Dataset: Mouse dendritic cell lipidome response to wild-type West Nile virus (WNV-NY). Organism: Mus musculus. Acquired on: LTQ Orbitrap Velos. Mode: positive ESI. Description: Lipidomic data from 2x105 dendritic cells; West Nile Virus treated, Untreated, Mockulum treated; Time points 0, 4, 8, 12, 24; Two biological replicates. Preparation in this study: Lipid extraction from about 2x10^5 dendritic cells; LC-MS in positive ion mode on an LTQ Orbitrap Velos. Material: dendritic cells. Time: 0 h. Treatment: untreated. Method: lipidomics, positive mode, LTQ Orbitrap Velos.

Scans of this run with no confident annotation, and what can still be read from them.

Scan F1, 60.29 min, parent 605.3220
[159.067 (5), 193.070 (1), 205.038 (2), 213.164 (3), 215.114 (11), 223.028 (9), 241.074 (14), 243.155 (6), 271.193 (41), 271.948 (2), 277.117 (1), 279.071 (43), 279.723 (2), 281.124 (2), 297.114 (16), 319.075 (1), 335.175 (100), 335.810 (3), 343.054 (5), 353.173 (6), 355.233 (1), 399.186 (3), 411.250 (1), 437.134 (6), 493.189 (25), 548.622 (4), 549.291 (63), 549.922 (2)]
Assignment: Likely Bis (2,4-di-tert-butylphenyl) pentaerythritol diphosphite, CC(C)(C)c1ccc(OP2OCC3(CO2)COP(Oc2ccc(C(C)(C)C)cc2C(C)(C)C)OC3)c(C(C)(C)C)c1 (C33H50O6P2, [M+H]+). Likely class: Benzene and substituted derivatives. A better scan would help confirm this.
Ranked candidates for C33H50O6P2 [M+H]+: Bis (2,4-di-tert-butylphenyl) pentaerythritol diphosphite, CC(C)(C)c1ccc(OP2OCC3(CO2)COP(Oc2ccc(C(C)(C)C)cc2C(C)(C)C)OC3)c(C(C)(C)C)c1 0.73; other 0.27
Fragment ions: 343.054 = C14H17O6P2+; 437.134 = C21H27O6P2+; 549.291 = C30H47O5P2+ (C3H4O lost)

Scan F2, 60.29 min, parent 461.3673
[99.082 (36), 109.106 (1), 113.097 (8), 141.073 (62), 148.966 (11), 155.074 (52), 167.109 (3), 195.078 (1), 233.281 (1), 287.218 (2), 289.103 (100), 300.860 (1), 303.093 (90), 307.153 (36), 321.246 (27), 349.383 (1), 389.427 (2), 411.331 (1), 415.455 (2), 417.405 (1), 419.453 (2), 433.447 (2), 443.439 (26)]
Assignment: Tentative composition C29H49O4+. A better scan would help confirm this. Much of the strong signal is not assigned to this ion.

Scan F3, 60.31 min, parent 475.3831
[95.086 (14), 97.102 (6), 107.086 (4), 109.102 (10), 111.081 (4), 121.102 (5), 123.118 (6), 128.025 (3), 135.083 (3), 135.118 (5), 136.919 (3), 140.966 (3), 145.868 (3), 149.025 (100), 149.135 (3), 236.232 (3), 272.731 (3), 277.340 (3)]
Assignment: C30H51O4+; most likely C30H50O4 as [M+H]+. No structure assigned. Likely class: Benzene and substituted derivatives.
Ranked candidates for C30H50O4 [M+H]+: Diundecyl phthalate, CCCCCCCCCCCOC(=O)c1ccccc1C(=O)OCCCCCCCCCCC 0.30; bis(9-methyldecyl) benzene-1,2-dicarboxylate, CC(C)CCCCCCCCOC(=O)c1ccccc1C(=O)OCCCCCCCCC(C)C 0.11; 2-docosoxycarbonylbenzoic acid, CCCCCCCCCCCCCCCCCCCCCCOC(=O)c1ccccc1C(=O)O 0.08; 1-O-decyl 2-O-dodecyl benzene-1,2-dicarboxylate, CCCCCCCCCCCCOC(=O)c1ccccc1C(=O)OCCCCCCCCCC 0.05; diundecan-2-yl benzene-1,2-dicarboxylate, CCCCCCCCCC(C)OC(=O)c1ccccc1C(=O)OC(C)CCCCCCCCC 0.04; other 0.42
Fragment ions: 95.086 = C7H11+; 97.102 = C7H13+; 107.086 = C8H11+; 109.102 = C8H13+; 121.102 = C9H13+; 123.118 = C9H15+; 135.118 = C10H15+; 149.025 = C8H5O3+

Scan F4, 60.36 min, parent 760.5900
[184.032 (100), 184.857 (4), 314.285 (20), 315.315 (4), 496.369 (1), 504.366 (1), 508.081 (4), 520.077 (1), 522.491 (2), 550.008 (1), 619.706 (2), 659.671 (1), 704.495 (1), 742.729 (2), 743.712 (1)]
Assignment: Tentative composition C42H83NO8P+.

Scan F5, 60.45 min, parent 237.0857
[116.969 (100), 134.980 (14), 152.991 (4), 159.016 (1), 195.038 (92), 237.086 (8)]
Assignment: Probably not a sample metabolite as such: calcium adduct ion, CaC8H21O3S+. A better scan would help confirm this.

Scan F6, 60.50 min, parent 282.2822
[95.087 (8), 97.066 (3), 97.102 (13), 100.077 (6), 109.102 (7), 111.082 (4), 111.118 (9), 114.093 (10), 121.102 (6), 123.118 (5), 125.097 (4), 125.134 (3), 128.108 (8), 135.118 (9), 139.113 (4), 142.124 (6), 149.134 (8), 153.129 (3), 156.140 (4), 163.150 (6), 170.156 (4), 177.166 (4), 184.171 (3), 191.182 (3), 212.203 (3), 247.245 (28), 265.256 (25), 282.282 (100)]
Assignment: Probably FA 18:1 amide, C18H35NO, as [M+H]+.
Fragment ions: 95.087 = C7H11+; 97.066 = C6H9O+; 97.102 = C7H13+; 100.077 = C5H10NO+; 109.102 = C8H13+; 111.082 = C7H11O+; 111.118 = C8H15+; 114.093 = C6H12NO+; 121.102 = C9H13+; 123.118 = C9H15+; 125.097 = C8H13O+; 125.134 = C9H17+; 128.108 = C7H14NO+; 135.118 = C10H15+; 139.113 = C9H15O+; 142.124 = C8H16NO+; 149.134 = C11H17+; 153.129 = C10H17O+; 156.140 = C9H18NO+; 170.156 = C10H20NO+; 184.171 = C11H22NO+ (C7H14 lost); 212.203 = C13H26NO+ (C5H10 lost); 247.245 = C18H31+ (H2O + NH3 lost); 265.256 = C18H33O+ (NH3 lost); 282.282 = C18H36NO+ (precursor)

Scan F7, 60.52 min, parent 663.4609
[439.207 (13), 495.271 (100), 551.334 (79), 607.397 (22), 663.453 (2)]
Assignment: Likely Tris(2,4-di-tert-butylphenyl)phosphate, CC(C)(C)c1ccc(OP(=O)(Oc2ccc(C(C)(C)C)cc2C(C)(C)C)Oc2ccc(C(C)(C)C)cc2C(C)(C)C)c(C(C)(C)C)c1 (C42H63O4P, [M+H]+). Likely class: Organic phosphoric acids and derivatives.
Ranked candidates for C42H63O4P [M+H]+: Tris(2,4-di-tert-butylphenyl)phosphate, CC(C)(C)c1ccc(OP(=O)(Oc2ccc(C(C)(C)C)cc2C(C)(C)C)Oc2ccc(C(C)(C)C)cc2C(C)(C)C)c(C(C)(C)C)c1 0.80; tris(3,5-ditert-butylphenyl) phosphate, CC(C)(C)c1cc(OP(=O)(Oc2cc(C(C)(C)C)cc(C(C)(C)C)c2)Oc2cc(C(C)(C)C)cc(C(C)(C)C)c2)cc(C(C)(C)C)c1 0.04; other 0.16
Fragment ions: 439.207 = C26H32O4P+; 495.271 = C30H40O4P+; 551.334 = C34H48O4P+; 607.397 = C38H56O4P+ (C4H8 lost)

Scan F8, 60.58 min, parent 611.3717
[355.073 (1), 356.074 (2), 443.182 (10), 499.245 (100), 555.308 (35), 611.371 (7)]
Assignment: Tentative composition C40H52O3P+. Likely class: Benzene and substituted derivatives.
Ranked candidates for C40H51O3P [M+H]+: CC(C)(C)c1ccc(OP(Oc2ccc(-c3ccccc3)cc2)Oc2ccc(C(C)(C)C)cc2C(C)(C)C)c(C(C)(C)C)c1 (in silico) 0.10; other 0.90
Fragment ions: 443.182 = C28H28O3P+; 499.245 = C32H36O3P+; 555.308 = C36H44O3P+ (C4H8 lost); 611.371 = C40H52O3P+ (precursor)

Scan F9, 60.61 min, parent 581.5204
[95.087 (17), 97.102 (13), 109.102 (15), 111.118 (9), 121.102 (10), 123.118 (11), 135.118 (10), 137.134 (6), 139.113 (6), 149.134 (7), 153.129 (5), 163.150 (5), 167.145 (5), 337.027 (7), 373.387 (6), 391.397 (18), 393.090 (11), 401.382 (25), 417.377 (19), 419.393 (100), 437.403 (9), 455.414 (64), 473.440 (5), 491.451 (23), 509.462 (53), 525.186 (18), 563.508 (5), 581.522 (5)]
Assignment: Tentative composition C36H69O5+.
Fragment ions: 95.087 = C7H11+; 97.102 = C7H13+; 109.102 = C8H13+; 111.118 = C8H15+; 121.102 = C9H13+; 123.118 = C9H15+; 135.118 = C10H15+; 137.134 = C10H17+; 139.113 = C9H15O+; 149.134 = C11H17+; 153.129 = C10H17O+; 163.150 = C12H19+; 167.145 = C11H19O+; 373.387 = C27H49+; 391.397 = C27H51O+; 419.393 = C28H51O2+; 437.403 = C28H53O3+; 455.414 = C28H55O4+; 491.451 = C32H59O3+ (C4H10O2 lost); 509.462 = C32H61O4+ (C4H8O lost); 563.508 = C36H67O4+ (H2O lost); 581.522 = C36H69O5+ (precursor)

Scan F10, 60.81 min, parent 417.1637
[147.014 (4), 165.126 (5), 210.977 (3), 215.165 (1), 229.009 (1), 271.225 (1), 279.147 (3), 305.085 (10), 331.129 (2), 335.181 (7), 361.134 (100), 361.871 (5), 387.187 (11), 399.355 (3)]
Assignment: [M+H]+ of C19H30O6P2; best candidate, uncertain: CC(C)(C)c1ccc(OP2OCC3(COP(O)OC3)CO2)c(C(C)(C)C)c1. A better scan would help confirm this.
Ranked candidates for C19H30O6P2 [M+H]+: CC(C)(C)c1ccc(OP2OCC3(COP(O)OC3)CO2)c(C(C)(C)C)c1 0.52; other 0.48
Fragment ions: 335.181 = C19H28O3P+ (H3O3P lost); 361.134 = C16H27O5P2+ (C3H4O lost)

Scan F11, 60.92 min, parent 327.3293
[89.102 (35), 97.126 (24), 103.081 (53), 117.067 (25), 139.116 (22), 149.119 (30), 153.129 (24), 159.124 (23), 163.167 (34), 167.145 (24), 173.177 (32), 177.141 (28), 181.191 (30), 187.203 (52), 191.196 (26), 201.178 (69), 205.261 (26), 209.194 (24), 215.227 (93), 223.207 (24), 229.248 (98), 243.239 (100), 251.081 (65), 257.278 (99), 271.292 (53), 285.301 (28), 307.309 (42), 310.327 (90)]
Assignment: Tentative composition C21H43O2+. A better scan would help confirm this. Much of the strong signal is not assigned to this ion.

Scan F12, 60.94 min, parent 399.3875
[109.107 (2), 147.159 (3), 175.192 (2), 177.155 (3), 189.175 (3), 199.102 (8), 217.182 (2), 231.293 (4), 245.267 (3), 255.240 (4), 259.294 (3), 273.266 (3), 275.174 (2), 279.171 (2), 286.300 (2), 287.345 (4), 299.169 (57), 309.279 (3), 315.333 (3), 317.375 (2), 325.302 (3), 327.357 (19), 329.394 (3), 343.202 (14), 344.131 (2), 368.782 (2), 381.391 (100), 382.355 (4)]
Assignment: Tentative composition C25H51O3+. A better scan would help confirm this. Much of the strong signal is not assigned to this ion.

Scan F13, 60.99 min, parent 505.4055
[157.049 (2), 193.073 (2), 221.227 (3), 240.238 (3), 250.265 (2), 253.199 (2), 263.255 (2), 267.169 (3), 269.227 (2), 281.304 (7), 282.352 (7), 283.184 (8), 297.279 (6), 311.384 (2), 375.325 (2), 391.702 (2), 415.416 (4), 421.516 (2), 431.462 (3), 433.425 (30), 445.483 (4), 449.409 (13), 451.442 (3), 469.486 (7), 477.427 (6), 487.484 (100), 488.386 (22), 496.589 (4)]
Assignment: Tentative composition C30H53N2O4+. A better scan would help confirm this. Much of the strong signal is not assigned to this ion.

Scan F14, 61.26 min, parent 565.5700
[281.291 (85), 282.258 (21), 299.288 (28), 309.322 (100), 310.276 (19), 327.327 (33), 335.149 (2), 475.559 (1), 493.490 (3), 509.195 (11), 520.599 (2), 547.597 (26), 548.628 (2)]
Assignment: [M+H]+ of C36H72N2O2; a weak lead is N-[2-(hexadecanoylamino)ethyl]octadecanamide, CCCCCCCCCCCCCCCCCC(=O)NCCNC(=O)CCCCCCCCCCCCCCC or something close to it. A better scan would help confirm this.
Ranked candidates for C36H72N2O2 [M+H]+: N-[2-(hexadecanoylamino)ethyl]octadecanamide, CCCCCCCCCCCCCCCCCC(=O)NCCNC(=O)CCCCCCCCCCCCCCC 0.69; other 0.31
Fragment ions: 309.322 = C21H41O+; 310.276 = C19H36NO2+; 327.327 = C21H43O2+

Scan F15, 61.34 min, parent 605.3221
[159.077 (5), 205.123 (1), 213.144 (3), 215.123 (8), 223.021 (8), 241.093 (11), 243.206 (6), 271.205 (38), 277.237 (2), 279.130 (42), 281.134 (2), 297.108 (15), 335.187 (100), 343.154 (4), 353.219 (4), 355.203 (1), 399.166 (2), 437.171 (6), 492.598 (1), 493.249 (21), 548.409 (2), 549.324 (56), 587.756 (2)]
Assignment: The ion is C33H51O6P2+. A better scan would help confirm this.

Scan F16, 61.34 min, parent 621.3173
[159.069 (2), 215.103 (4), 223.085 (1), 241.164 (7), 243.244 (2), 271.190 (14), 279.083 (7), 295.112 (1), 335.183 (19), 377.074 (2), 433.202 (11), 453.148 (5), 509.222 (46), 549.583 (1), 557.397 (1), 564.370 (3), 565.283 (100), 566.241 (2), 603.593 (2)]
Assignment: The ion is C33H51O7P2+. A better scan would help confirm this.

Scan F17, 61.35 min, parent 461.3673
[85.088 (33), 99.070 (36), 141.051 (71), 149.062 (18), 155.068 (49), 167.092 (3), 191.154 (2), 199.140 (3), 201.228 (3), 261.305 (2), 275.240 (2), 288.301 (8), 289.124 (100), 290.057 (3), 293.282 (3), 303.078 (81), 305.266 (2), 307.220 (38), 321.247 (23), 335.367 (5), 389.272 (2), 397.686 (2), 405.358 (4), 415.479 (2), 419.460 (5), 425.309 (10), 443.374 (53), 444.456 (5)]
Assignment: Tentative composition C29H49O4+. A better scan would help confirm this. Much of the strong signal is not assigned to this ion.

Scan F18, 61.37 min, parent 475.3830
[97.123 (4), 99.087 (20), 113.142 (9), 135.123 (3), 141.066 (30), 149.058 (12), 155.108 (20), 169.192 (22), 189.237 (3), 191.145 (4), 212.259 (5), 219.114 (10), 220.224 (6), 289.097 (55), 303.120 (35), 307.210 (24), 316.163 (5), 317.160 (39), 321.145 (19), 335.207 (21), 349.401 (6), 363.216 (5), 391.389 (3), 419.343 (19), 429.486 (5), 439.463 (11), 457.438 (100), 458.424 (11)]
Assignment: Tentative composition C30H51O4+. A better scan would help confirm this. Much of the strong signal is not assigned to this ion.

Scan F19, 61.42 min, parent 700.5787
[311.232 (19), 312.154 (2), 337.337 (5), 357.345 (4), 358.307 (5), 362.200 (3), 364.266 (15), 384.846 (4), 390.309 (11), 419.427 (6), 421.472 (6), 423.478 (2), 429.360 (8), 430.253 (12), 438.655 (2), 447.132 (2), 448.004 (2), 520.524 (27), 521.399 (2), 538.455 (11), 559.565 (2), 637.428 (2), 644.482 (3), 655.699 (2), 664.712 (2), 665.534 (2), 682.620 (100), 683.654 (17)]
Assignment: The ion is C40H78NO8+. A better scan would help confirm this. Much of the strong signal is not assigned to this ion.
